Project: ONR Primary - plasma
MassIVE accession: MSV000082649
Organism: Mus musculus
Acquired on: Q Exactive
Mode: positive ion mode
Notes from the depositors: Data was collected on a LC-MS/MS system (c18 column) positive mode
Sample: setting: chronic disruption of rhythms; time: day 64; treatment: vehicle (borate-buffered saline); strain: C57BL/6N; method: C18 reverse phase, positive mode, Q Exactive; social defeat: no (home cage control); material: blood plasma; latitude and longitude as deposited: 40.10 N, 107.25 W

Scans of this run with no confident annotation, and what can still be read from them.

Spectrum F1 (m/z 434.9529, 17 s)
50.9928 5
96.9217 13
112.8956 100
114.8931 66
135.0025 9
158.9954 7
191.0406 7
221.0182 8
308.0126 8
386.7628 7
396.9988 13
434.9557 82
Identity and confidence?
Reads as inorganic or metal-containing ion.

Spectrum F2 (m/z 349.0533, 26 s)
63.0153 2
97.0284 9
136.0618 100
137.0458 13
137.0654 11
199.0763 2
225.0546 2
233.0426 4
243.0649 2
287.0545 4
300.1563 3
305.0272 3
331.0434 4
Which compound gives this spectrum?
Tentative composition C10H14N4O8P+.

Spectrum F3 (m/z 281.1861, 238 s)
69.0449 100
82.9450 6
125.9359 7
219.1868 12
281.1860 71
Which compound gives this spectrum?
Ion C15H25N2O3+, likely [M+H]+ of C15H24N2O3; structure open.
Assigned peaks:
- 69.0449 C3H5N2+
- 281.1860 C15H25N2O3+ (precursor)
